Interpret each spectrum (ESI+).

{"SpectrumId": "F1", "SelectedIonMz": 672.5266, "Charge": "1+", "peakList": [[81.070, 27, "C6H9+"], [85.101, 34, "C6H13+"], [89.060, 100, "C4H9O2+"], [93.070, 16, "C7H9+"], [95.086, 23, "C7H11+"], [107.085, 15, "C8H11+"], [111.080, 15, "C7H11O+"], [121.065, 33, "C8H9O+"], [133.086, 72, "C6H13O3+"], [135.080, 14, "C9H11O+"], [147.080, 15, "C10H11O+"], [149.096, 18, "C10H13O+"], [165.091, 26, "C10H13O2+"], [177.112, 19, "C8H17O4+"], [291.231, 31, "C19H31O2+"], [313.273, 16, "C19H37O3+"], [403.232, 16], [529.372, 34]]}
Result: Ion formula probably C34H74NO11+. The call may need more than this one scan. (p = 0.54). Retention 9.5 min.
Possible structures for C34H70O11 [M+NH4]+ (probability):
  0.17 CCCCCCCCCCCCCCOCCOCCOCCOCCOCCOCCOCCOCCOCCOCCO
  0.83 other

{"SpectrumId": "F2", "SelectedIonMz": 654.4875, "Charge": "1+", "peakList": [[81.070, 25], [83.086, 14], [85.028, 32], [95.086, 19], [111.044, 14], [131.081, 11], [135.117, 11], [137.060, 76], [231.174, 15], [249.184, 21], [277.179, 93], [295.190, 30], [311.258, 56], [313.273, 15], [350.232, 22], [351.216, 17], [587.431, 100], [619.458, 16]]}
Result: Low-mass fragments fit 135.117 C10H15+, 131.081 C5H11N2O2+, 95.086 C7H11+, 85.028 C4H5O2+, 83.086 C6H11+, 81.070 C6H9+. Formula: undetermined. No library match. Retention 9.5 min.

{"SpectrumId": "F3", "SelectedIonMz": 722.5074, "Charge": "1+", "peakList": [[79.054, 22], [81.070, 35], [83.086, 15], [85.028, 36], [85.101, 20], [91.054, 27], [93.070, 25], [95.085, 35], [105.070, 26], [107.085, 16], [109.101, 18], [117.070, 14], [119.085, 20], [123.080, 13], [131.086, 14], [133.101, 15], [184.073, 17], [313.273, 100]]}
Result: Low-mass fragments fit 133.101 C10H13+, 131.086 C10H11+, 119.085 C9H11+, 117.070 C9H9+, 109.101 C8H13+, 107.085 C8H11+, 105.070 C8H9+, 95.085 C7H11+, 93.070 C7H9+, 91.054 C7H7+, 85.101 C6H13+, 85.028 C4H5O2+, 83.086 C6H11+, 81.070 C6H9+, 79.054 C6H7+. Possible markers: 91.054 (benzyl or tropylium). Formula candidates: C41H73NO7P+, score 0.17. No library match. Retention 9.6 min.

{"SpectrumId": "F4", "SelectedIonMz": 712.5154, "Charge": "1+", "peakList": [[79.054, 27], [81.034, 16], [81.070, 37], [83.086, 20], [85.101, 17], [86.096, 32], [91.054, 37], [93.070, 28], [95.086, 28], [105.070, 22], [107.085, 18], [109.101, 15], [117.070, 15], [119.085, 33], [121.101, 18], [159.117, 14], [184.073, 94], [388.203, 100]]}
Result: Low-mass fragments fit 159.117 C12H15+, 121.101 C9H13+, 119.085 C9H11+, 117.070 C9H9+, 109.101 C8H13+, 107.085 C8H11+, 105.070 C8H9+, 95.086 C7H11+, 93.070 C7H9+, 91.054 C7H7+, 86.096 C5H12N+, 85.101 C6H13+, 83.086 C6H11+, 81.070 C6H9+, 79.054 C6H7+. Possible markers: 91.054 (benzyl or tropylium). Formula candidates: C43H70NO7+, score 0.32. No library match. Retention 9.5 min.

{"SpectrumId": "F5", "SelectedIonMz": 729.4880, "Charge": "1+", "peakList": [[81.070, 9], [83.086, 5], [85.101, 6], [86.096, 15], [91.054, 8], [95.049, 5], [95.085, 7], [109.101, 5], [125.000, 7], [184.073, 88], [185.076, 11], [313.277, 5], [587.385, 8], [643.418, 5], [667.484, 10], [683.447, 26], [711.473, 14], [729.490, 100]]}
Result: Losses from the precursor: C2H6O to 683.447. Low-mass fragments fit 109.101 C8H13+, 95.085 C7H11+, 91.054 C7H7+, 86.096 C5H12N+, 85.101 C6H13+, 83.086 C6H11+, 81.070 C6H9+. Formula: undetermined. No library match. Retention 9.5 min.

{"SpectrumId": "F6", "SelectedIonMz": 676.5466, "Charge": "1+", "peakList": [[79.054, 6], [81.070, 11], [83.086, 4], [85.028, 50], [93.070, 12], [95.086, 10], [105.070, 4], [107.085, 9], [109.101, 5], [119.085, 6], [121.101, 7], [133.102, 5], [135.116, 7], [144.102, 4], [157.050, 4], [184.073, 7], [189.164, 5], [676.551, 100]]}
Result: Low-mass fragments fit 144.102 C7H14NO2+, 135.116 C10H15+, 133.102 C10H13+, 121.101 C9H13+, 119.085 C9H11+, 109.101 C8H13+, 107.085 C8H11+, 105.070 C8H9+, 95.086 C7H11+, 93.070 C7H9+, 85.028 C4H5O2+, 83.086 C6H11+, 81.070 C6H9+, 79.054 C6H7+. Formula candidates: C41H74NO6+, score 0.25. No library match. Retention 9.6 min.

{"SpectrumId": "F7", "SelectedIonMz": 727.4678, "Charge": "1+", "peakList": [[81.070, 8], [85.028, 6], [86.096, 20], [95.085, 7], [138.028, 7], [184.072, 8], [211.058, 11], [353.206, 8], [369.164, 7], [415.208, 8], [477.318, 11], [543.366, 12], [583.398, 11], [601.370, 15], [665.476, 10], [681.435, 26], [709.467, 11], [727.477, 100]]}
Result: Low-mass fragments fit 95.085 C7H11+, 86.096 C5H12N+, 85.028 C4H5O2+, 81.070 C6H9+. Formula: undetermined. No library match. Retention 9.5 min.

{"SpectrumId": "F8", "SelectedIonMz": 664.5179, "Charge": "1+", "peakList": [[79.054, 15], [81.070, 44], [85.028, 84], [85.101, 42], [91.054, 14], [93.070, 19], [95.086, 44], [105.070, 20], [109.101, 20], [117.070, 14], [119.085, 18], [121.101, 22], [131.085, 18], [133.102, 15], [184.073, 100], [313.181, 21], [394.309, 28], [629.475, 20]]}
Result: Low-mass fragments fit 133.102 C10H13+, 131.085 C10H11+, 121.101 C9H13+, 119.085 C9H11+, 117.070 C9H9+, 109.101 C8H13+, 105.070 C8H9+, 95.086 C7H11+, 93.070 C7H9+, 91.054 C7H7+, 85.101 C6H13+, 85.028 C4H5O2+, 81.070 C6H9+, 79.054 C6H7+. Formula: undetermined. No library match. Retention 9.5 min.

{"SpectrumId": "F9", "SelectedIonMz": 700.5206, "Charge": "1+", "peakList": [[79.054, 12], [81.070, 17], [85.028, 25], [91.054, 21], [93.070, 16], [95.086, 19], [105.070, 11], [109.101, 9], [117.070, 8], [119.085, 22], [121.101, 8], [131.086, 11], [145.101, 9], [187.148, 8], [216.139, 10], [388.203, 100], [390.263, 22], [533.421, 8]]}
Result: Low-mass fragments fit 145.101 C11H13+, 131.086 C10H11+, 121.101 C9H13+, 119.085 C9H11+, 117.070 C9H9+, 109.101 C8H13+, 105.070 C8H9+, 95.086 C7H11+, 93.070 C7H9+, 91.054 C7H7+, 85.028 C4H5O2+, 81.070 C6H9+, 79.054 C6H7+. Possible markers: 91.054 (benzyl or tropylium). Formula: undetermined. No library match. Retention 9.5 min.

{"SpectrumId": "F10", "SelectedIonMz": 713.4990, "Charge": "1+", "peakList": [[86.096, 16, "C5H12N+"], [125.000, 5], [184.073, 100], [651.492, 4], [667.453, 6, "C35H69KN2O5P+ loss of C2H6O"], [713.492, 27, "precursor"]]}
Result: A weak lead: SM 32:1;O2, C37H75N2O6P, [M+K]+. (p = 0.69). Retention 9.6 min.

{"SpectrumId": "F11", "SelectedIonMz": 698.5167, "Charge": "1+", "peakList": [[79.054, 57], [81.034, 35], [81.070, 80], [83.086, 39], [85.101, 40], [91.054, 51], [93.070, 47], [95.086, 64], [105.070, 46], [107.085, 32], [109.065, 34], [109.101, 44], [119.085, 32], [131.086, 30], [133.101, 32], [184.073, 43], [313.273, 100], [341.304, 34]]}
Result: Low-mass fragments fit 133.101 C10H13+, 131.086 C10H11+, 119.085 C9H11+, 109.101 C8H13+, 107.085 C8H11+, 105.070 C8H9+, 95.086 C7H11+, 93.070 C7H9+, 91.054 C7H7+, 85.101 C6H13+, 83.086 C6H11+, 81.070 C6H9+, 81.034 C5H5O+, 79.054 C6H7+. Possible markers: 91.054 (benzyl or tropylium). Formula candidates: C39H72NO9+, score 0.23. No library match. Retention 9.4 min.

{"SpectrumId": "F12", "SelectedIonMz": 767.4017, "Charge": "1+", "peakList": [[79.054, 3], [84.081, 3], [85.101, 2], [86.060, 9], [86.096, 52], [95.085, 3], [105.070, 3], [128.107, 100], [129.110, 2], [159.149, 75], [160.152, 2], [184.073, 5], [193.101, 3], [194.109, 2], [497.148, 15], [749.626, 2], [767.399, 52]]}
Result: Low-mass fragments fit 86.096 C5H12N+, 86.060 C4H8NO+. Formula: undetermined. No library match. Retention 9.6 min.

{"SpectrumId": "F13", "SelectedIonMz": 489.3929, "Charge": "1+", "peakList": [[83.086, 6, "C6H11+"], [85.101, 100, "C6H13+"], [91.054, 5, "C7H7+"], [95.049, 5, "C6H7O+"], [95.086, 4, "C7H11+"], [97.101, 5, "C7H13+"], [99.117, 9, "C7H15+"], [107.085, 4, "C8H11+"], [109.101, 9, "C8H13+"], [131.086, 12, "C10H11+"], [133.065, 6, "C9H9O+"], [145.101, 6, "C11H13+"], [147.080, 9, "C10H11O+"], [149.096, 27, "C10H13O+"], [191.106, 6, "C12H15O2+"], [405.338, 5, "C26H45O3+ loss of C5H8O"], [454.398, 7], [489.395, 17, "precursor"]]}
Result: Ion formula probably C31H53O4+. (p = 0.57). Retention 9.4 min.

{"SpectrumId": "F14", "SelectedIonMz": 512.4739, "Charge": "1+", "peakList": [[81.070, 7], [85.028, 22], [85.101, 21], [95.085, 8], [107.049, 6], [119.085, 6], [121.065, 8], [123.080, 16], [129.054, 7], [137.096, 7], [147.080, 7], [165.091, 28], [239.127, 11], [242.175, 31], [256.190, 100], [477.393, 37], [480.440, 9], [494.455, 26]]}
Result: Low-mass fragments fit 119.085 C9H11+, 95.085 C7H11+, 85.101 C6H13+, 85.028 C4H5O2+, 81.070 C6H9+. Formula: undetermined. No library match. Retention 9.5 min.

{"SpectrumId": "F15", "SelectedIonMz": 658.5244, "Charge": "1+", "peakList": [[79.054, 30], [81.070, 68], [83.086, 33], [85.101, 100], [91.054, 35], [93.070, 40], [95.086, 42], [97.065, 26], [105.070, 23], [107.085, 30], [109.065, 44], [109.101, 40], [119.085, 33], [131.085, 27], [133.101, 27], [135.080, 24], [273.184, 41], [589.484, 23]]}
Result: Formula candidates: C37H72NO8+, score 0.54. Assuming C37H72NO8+: main product ions: 273.184 C18H25O2+, 135.080 C9H11O+, 133.101 C10H13+, 131.085 C10H11+, 119.085 C9H11+, 109.101 C8H13+, 109.065 C7H9O+, 107.085 C8H11+, 105.070 C8H9+, 97.065 C6H9O+, 95.086 C7H11+, 93.070 C7H9+, 91.054 C7H7+, 85.101 C6H13+, 83.086 C6H11+, 81.070 C6H9+, 79.054 C6H7+. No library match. Retention 9.5 min.

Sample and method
Species: Tunicata
Acquired on: 6545 Q-TOF LC/MS
Study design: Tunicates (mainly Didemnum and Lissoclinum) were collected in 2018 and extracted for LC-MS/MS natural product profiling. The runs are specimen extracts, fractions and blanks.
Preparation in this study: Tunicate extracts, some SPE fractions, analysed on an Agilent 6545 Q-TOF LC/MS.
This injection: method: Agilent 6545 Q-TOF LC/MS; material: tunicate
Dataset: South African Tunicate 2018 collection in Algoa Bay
